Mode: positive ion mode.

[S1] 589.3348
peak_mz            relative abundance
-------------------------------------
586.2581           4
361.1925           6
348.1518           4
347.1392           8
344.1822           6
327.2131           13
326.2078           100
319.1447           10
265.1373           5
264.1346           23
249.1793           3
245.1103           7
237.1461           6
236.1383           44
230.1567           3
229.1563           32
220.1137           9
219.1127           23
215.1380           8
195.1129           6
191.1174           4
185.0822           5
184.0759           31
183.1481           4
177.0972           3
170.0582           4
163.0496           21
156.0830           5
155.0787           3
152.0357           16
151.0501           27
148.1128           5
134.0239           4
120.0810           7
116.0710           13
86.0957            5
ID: By mass alone: 120.0810 C8H10N+, 116.0710 C5H10NO2+. No formula scored well. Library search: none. Retention 3.0 min.

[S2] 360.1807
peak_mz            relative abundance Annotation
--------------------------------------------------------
360.1819           100                C20H26NO5+ precursor
342.1731           17
324.1547           8
314.1776           17                 C19H24NO3+ (CH2O2 lost)
312.1573           12                 C19H22NO3+ (CH4O2 lost)
301.1536           8
300.1603           70                 C18H22NO3+ (C2H4O2 lost)
296.1642           12                 C19H22NO2+ (CH2O2 + H2O lost)
282.1518           16
271.1488           10
270.1494           56                 C17H20NO2+ (C3H6O3 lost)
259.1445           8
258.1514           19
258.1172           11
254.1535           13                 C17H20NO+
244.0963           9                  C14H14NO3+
236.1420           9                  C17H18N+
224.1423           11                 C16H18N+
214.0836           14
198.0930           10
196.0762           16                 C13H10NO+
194.0975           13                 C14H12N+
185.0894           8
183.1001           7
182.0963           22                 C13H12N+
180.0807           19                 C13H10N+
170.0923           10
169.0990           12                 C13H13+
168.0815           48                 C12H10N+
157.0862           17
156.0814           34                 C11H10N+
153.1035           10
144.0760           10
103.0368           34
91.0555            10                 C7H7+
85.0275            9                  C4H5O2+
ID: C20H26NO5+; most likely C20H25NO5 as [M+H]+. No structure assigned. Retention 3.2 min.

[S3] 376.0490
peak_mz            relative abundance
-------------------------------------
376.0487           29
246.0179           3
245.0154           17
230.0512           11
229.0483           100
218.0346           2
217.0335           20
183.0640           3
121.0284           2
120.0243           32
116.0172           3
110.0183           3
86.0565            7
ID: No formula scored well. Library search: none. Retention 2.6 min.

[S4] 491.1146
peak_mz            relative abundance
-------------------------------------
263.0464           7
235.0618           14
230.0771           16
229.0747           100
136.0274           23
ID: Tentative formulas, best first: C18H23N2O14+ (score 0.11, explains 97%). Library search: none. Retention 2.5 min.

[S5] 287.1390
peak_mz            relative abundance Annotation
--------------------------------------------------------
278.1391           2
217.1180           3
215.1157           6
214.1137           67
197.0880           4
187.1262           3
186.1199           17
169.0957           12                 C8H13N2O2+
157.0966           5                  C7H13N2O2+
156.0807           4                  C11H10N+
155.0685           9                  C8H11O3+
142.0869           30                 C7H12NO2+
140.0694           2
139.0869           2
127.0754           13                 C7H11O2+
120.0714           13
117.0639           6
116.0611           100
113.0609           5                  C6H9O2+
112.0779           14
110.0634           2
86.0883            7
ID: Ion formula probably C16H19N2O3+. This ion alone may not settle the call. Retention 2.4 min.

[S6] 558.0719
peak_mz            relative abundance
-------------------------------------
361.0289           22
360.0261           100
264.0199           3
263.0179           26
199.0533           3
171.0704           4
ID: Tentative formulas, best first: C25H20NO12S+ (score 0.15, explains 100%). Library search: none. Retention 2.7 min.

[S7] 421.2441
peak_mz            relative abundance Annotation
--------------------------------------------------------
216.1413           6
215.1392           66                 C10H19N2O3+
208.1154           11
207.1125           100                C11H15N2O2+
179.1163           14                 C10H15N2O+
169.1329           3
152.1262           6
151.1227           72                 C9H15N2+
124.1133           2
95.0564            2
ID: C21H33N4O5+; most likely C21H32N4O5 as [M+H]+. No structure assigned. Retention 2.9 min.

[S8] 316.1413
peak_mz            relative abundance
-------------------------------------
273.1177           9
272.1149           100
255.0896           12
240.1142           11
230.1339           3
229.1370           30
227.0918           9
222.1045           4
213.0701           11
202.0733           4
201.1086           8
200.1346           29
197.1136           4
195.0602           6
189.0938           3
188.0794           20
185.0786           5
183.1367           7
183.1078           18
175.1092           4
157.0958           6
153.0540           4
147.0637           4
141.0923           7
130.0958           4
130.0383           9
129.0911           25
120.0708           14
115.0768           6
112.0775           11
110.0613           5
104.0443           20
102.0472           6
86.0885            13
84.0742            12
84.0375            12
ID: By mass alone: 141.0923 C8H13O2+, 110.0613 C6H8NO+. No formula scored well. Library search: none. Retention 2.4 min.

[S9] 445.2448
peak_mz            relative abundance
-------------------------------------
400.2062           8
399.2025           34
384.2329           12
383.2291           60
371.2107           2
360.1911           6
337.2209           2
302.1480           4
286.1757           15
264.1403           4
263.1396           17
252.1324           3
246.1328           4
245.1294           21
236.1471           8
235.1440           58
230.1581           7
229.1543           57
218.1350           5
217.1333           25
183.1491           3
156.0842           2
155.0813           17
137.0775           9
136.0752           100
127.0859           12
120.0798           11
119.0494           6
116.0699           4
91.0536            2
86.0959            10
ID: Mass differences fit C2H6O to 399.2025. By mass alone: 86.0959 C5H12N+. Tentative formulas, best first: C23H33N4O5+ (score 0.11, explains 97%). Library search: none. Retention 2.8 min.

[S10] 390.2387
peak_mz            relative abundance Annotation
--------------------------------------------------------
390.2357           43                 C21H32N3O4+ precursor
291.1752           2
289.1801           2
278.1571           12
277.1546           100                C15H21N2O3+
274.1662           3
274.1502           3
273.1583           48                 C16H21N2O2+
245.1642           32                 C15H21N2O+
244.1263           3
231.1349           2
217.1672           2
189.1445           7
188.1427           76                 C13H18N+
188.0746           5
159.0911           2
158.1076           2
156.0968           3
146.0984           4
144.0795           3
138.1178           2
133.0853           9
132.0805           46                 C9H10N+
131.0671           2
130.0660           3
129.0705           4                  C10H9+
121.0855           6
120.0799           21                 C8H10N+
117.0634           5
116.0751           2
115.0522           4
105.0696           6                  C8H9+
103.0539           3
98.0967            2
91.0529            3
86.0949            6                  C5H12N+
ID: Ion formula probably C21H32N3O4+. Retention 3.1 min.

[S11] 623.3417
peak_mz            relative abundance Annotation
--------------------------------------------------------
623.3436           8                  C29H47N6O9+ precursor
607.3196           11
606.3162           25                 C29H44N5O9+ (NH3 lost)
583.3223           8
477.9920           5
440.2495           20
395.1907           14
378.1638           6
365.2161           6
344.1793           6
342.1824           7
309.1446           13
290.9271           5
287.9485           6
281.1471           16
263.1375           6                  C14H19N2O3+
246.9225           6
245.9362           14
245.1316           6                  C19H17+
243.9408           8
230.1578           11
230.1192           6                  C14H16NO2+
229.1553           100                C11H21N2O3+
227.1031           6
217.1344           10                 C13H17N2O+
215.1398           7                  C10H19N2O3+
213.1608           6                  C11H21N2O2+
212.1025           20                 C9H14N3O3+
199.1441           6                  C10H19N2O2+
195.0725           5                  C4H11N4O5+
185.1672           9
183.1488           7                  C10H19N2O+
167.0822           7                  C8H11N2O2+
156.0993           6
120.0811           12                 C8H10N+
86.0958            9                  C5H12N+
ID: C29H47N6O9+; most likely C29H46N6O9 as [M+H]+. No structure assigned. Retention 2.9 min.

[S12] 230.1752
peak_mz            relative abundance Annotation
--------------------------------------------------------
230.1752           14                 C12H24NO3+ precursor
228.2336           5
228.1363           6
226.8324           4
225.0442           5
219.0165           9
212.1034           8
211.1068           5
206.0379           5
205.0178           6
201.1258           8
197.1531           9
195.0264           5
190.1200           5
189.1071           6
187.9321           8
185.1359           5
184.1694           5                  C11H22NO+ (CH2O2 lost)
181.0984           35
177.0654           5
170.9570           6
170.0751           9
167.9565           6
145.9877           8
142.1111           5
132.9783           7
132.1011           100                C6H14NO2+ (C6H10O lost)
124.0898           7
115.0574           5
99.0789            28                 C6H11O+
99.0574            6
91.0537            4                  C7H7+
87.1017            7
86.0969            85                 C5H12N+
86.0615            5                  C4H8NO+
85.0647            6                  C5H9O+
ID: C12H24NO3+; most likely C12H23NO3 as [M+H]+. No structure assigned. Likely class: Carboxylic acids and derivatives. A better scan would help confirm this. Retention 3.2 min.

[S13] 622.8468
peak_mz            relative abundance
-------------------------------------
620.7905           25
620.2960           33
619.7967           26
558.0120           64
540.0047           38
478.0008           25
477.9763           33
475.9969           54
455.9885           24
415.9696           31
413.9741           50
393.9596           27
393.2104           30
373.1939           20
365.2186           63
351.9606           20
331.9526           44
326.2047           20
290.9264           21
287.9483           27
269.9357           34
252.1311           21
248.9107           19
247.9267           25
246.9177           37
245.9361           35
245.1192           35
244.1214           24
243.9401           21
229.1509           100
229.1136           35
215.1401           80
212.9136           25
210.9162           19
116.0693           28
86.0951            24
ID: By mass alone: 116.0693 C5H10NO2+, 86.0951 C5H12N+. Possible markers: 86.0951 (leucine or isoleucine immonium). No formula scored well. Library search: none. Retention 3.1 min.

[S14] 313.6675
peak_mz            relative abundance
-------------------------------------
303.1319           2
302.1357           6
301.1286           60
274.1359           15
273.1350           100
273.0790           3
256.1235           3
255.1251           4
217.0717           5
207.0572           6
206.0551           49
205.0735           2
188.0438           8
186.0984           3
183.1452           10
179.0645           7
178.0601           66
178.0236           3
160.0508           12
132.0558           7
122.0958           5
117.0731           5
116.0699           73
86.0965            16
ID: By mass alone: 86.0965 C5H12N+. Possible markers: 86.0965 (leucine or isoleucine immonium). No formula scored well. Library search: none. Retention 3.1 min.

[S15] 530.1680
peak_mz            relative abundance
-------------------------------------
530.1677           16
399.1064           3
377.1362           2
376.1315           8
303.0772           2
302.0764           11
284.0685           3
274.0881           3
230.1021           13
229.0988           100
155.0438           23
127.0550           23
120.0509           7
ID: No formula scored well. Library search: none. Retention 2.7 min.

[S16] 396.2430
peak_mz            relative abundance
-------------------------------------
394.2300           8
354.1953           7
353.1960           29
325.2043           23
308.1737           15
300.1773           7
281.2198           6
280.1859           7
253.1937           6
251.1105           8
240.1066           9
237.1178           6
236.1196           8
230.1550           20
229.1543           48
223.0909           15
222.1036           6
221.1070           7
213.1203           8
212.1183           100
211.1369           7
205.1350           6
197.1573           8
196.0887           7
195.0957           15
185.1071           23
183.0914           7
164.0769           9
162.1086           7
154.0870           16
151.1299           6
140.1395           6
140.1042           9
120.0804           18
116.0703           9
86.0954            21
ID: By mass alone: 116.0703 C5H10NO2+, 86.0954 C5H12N+. Possible markers: 86.0954 (leucine or isoleucine immonium). No formula scored well. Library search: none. Retention 3.1 min.

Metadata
Organism listed for the study: Escherichia coli
MS platform: maXis 4G
Study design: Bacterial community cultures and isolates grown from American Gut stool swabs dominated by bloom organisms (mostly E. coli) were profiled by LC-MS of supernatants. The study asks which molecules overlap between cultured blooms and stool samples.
Medium: tryptic soy broth
Material: culture supernatant
Extract: solid-phase extraction, methanol eluate
Dataset: AMG Bloom Attack
Repository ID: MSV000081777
